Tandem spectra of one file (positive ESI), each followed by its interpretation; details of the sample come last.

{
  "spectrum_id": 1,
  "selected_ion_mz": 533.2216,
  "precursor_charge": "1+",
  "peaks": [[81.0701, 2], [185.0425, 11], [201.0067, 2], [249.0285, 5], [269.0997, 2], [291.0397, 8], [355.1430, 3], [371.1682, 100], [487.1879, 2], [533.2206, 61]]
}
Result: C22H38NaO13+; most likely C22H38O13 as [M+Na]+. No structure assigned. Class: Saccharolipids. Elutes at 331 s.
Candidates for C22H38O13 [M+Na]+, with the chance of each: CC(C)CC(=O)OC1C(CO)OC(OC2(CO)OC(CO)C(O)C2O)C(OC(=O)CC(C)C)C1O (7%) | CCC(C)C(=O)OC1C(O)C(OC2(CO)OC(CO)C(O)C2O)OC(CO)C1OC(=O)CC(C)C (6%) | CC(C)CC(=O)OC1C(CO)OC(OC2(CO)OC(CO)C(O)C2O)C(O)C1OC(=O)CC(C)C (6%) | CCC(C)C(=O)OC1C(CO)OC(OC2(CO)OC(CO)C(O)C2O)C(OC(=O)C(C)CC)C1O (5%) | other (76%)
Peak formulas, by exact mass: 185.0425 = C6H10NaO5+ | 371.1682 = C16H28NaO8+ (loss of C6H10O5) | 533.2206 = C22H38NaO13+ precursor

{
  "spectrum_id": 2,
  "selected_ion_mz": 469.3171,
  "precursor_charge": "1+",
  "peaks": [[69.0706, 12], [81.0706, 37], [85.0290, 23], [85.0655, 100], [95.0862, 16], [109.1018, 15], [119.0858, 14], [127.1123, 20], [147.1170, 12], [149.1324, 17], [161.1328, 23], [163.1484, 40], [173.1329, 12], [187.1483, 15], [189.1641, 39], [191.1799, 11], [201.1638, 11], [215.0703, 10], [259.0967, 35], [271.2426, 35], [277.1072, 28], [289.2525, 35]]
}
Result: By mass alone: 173.1329 C13H17+, 163.1484 C12H19+, 161.1328 C12H17+, 149.1324 C11H17+, 147.1170 C11H15+, 127.1123 C8H15O+, 119.0858 C9H11+, 109.1018 C8H13+, 95.0862 C7H11+, 85.0655 C5H9O+, 85.0290 C4H5O2+, 81.0706 C6H9+, 69.0706 C5H9+. Ranked ion formulas (unconfirmed): C26H45O7+ (89% of fragment height). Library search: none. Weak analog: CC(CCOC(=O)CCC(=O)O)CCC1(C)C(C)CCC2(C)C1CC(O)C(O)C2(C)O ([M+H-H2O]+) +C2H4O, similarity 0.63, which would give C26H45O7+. Elutes at 332 s.

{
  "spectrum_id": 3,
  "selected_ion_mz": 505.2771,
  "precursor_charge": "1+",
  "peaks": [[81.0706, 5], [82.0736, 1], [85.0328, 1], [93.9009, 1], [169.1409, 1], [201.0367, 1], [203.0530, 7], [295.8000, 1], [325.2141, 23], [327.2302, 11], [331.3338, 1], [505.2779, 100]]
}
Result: Tentative composition C26H42NaO8+. Another ion of the same compound would help confirm this. Elutes at 340 s.
Peak formulas, by exact mass: 81.0706 = C6H9+ | 203.0530 = C6H12NaO6+ | 325.2141 = C20H30NaO2+ (loss of C6H12O6) | 327.2302 = C20H32NaO2+ (loss of C6H10O6) | 505.2779 = C26H42NaO8+ precursor

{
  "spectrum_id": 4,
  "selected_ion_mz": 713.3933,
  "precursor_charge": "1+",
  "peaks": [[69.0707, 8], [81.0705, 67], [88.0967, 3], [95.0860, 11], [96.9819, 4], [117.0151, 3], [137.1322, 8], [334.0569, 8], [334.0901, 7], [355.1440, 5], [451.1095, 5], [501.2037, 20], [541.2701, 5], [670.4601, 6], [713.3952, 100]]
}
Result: Tentative composition C36H58NO13+. What was isolated is the M+1 isotope of that ion. Elutes at 344 s.

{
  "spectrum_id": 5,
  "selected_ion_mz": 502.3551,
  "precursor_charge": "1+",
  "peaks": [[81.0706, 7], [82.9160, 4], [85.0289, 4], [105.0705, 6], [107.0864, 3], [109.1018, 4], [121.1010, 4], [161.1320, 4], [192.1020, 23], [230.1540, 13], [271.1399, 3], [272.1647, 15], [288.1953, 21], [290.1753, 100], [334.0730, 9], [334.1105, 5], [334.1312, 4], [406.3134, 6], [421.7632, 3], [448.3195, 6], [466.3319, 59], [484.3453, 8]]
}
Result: Ranked ion formulas (unconfirmed): C30H48NO5+ (83% of fragment height). Under C30H48NO5+: main product ions: 484.3453 C30H46NO4+, 466.3319 C30H44NO3+, 406.3134 C28H40NO+, 290.1753 C17H24NO3+, 272.1647 C17H22NO2+, 230.1540 C15H20NO+, 192.1020 C11H14NO2+, 109.1018 C8H13+, 105.0705 C8H9+, 81.0706 C6H9+. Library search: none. Elutes at 356 s.

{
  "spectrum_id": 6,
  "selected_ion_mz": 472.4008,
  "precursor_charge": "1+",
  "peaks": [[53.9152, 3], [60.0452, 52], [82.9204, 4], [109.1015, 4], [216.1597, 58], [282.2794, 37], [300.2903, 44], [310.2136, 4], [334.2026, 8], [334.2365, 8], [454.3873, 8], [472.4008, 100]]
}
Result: A weak lead: Cer 27:1;O4, C27H53NO5, [M+H]+. Elutes at 444 s.
Peak formulas, by exact mass: 60.0452 = C2H6NO+ | 109.1015 = C8H13+ | 216.1597 = C11H22NO3+ | 282.2794 = C18H36NO+ (loss of C9H18O4) | 300.2903 = C18H38NO2+ (loss of C9H16O3) | 472.4008 = C27H54NO5+ precursor

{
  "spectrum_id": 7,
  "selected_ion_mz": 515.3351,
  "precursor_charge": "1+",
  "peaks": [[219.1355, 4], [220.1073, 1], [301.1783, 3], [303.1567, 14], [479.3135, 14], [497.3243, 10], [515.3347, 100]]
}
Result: Ranked ion formulas (unconfirmed): C29H48NaO6+ (100% of fragment height); C26H47N2O8+ (100% of fragment height). Top candidate: [M+Na]+ of C29H48O6. Under C29H48NaO6+: main product ions: 497.3243 C29H46NaO5+, 303.1567 C16H24NaO4+, 301.1783 C17H26NaO3+, 219.1355 C12H20NaO2+. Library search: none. Elutes at 460 s.

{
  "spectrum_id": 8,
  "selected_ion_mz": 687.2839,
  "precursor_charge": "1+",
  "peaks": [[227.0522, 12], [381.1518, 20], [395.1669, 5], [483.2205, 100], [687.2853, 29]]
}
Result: [M+Na]+ of C30H48O16; probably O-acyl sugar AS13, CCC(C)C(=O)OC1C(COC(C)=O)OC(OC2(CO)OC(CO)C(OC(C)=O)C2O)C(OC(=O)C(C)C)C1OC(=O)C(C)CC or a near isomer. Elutes at 461 s.
Candidates for C30H48O16 [M+Na]+, with the chance of each: O-acyl sugar AS13, CCC(C)C(=O)OC1C(COC(C)=O)OC(OC2(CO)OC(CO)C(OC(C)=O)C2O)C(OC(=O)C(C)C)C1OC(=O)C(C)CC (28%) | other (72%)
Peak formulas, by exact mass: 381.1518 = C17H26NaO8+ | 483.2205 = C22H36NaO10+ | 687.2853 = C30H48NaO16+ precursor

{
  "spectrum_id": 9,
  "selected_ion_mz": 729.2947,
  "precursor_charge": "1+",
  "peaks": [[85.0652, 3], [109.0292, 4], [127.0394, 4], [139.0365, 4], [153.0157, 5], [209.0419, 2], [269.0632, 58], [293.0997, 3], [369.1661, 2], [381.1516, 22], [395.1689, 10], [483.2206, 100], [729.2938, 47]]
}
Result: Ranked ion formulas (unconfirmed): C32H50NaO17+ (90% of fragment height). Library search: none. Elutes at 473 s.

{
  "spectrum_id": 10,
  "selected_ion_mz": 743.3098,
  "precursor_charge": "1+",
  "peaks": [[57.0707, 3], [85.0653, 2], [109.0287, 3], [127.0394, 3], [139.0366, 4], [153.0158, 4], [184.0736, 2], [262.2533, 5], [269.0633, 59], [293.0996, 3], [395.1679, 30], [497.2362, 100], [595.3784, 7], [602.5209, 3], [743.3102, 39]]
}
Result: Tentative composition C33H52NaO17+. Elutes at 480 s.
Peak formulas, by exact mass: 153.0158 = C5H6NaO4+ | 269.0633 = C10H14NaO7+ | 497.2362 = C23H38NaO10+ | 743.3102 = C33H52NaO17+ precursor

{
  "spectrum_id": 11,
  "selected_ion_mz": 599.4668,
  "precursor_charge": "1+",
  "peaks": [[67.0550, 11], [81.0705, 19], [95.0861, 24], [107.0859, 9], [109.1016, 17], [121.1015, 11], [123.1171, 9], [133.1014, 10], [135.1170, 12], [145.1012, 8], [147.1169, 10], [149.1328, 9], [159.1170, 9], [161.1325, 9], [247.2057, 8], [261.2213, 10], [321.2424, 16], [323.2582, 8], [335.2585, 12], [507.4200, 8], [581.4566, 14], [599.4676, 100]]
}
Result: Tentative composition C38H63O5+. Elutes at 486 s.
Peak formulas, by exact mass: 67.0550 = C5H7+ | 81.0705 = C6H9+ | 95.0861 = C7H11+ | 107.0859 = C8H11+ | 109.1016 = C8H13+ | 121.1015 = C9H13+ | 123.1171 = C9H15+ | 133.1014 = C10H13+ | 135.1170 = C10H15+ | 145.1012 = C11H13+ | 147.1169 = C11H15+ | 149.1328 = C11H17+ | 159.1170 = C12H15+ | 161.1325 = C12H17+ | 247.2057 = C17H27O+ | 261.2213 = C18H29O+ | 321.2424 = C20H33O3+ | 323.2582 = C20H35O3+ | 335.2585 = C21H35O3+ | 507.4200 = C35H55O2+ (loss of C3H8O3) | 581.4566 = C38H61O4+ (loss of H2O) | 599.4676 = C38H63O5+ precursor

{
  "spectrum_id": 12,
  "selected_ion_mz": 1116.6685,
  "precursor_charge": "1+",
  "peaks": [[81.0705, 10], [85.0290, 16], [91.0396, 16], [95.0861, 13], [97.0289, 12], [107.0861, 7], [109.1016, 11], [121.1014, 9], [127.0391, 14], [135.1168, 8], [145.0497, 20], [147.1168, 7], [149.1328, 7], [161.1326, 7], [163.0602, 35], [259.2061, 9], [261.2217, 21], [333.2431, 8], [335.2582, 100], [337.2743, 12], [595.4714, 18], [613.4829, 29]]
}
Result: By mass alone: 161.1326 C12H17+, 149.1328 C11H17+, 147.1168 C11H15+, 135.1168 C10H15+, 121.1014 C9H13+, 109.1016 C8H13+, 107.0861 C8H11+, 97.0289 C5H5O2+, 95.0861 C7H11+, 91.0396 C3H7O3+, 85.0290 C4H5O2+, 81.0705 C6H9+. No confident formula. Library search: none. Elutes at 498 s.

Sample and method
Species: Nicotiana tabacum
MS platform: Orbitrap Fusion
Study design: Survey of n-butanol extracts of many plant species and tissues (leaf, stem, flower) collected from a botanical garden, analysed by LC-MS/MS for plant peptides and metabolites. Each species and tissue is mostly a single extract, so the design does not support matched comparisons.
Run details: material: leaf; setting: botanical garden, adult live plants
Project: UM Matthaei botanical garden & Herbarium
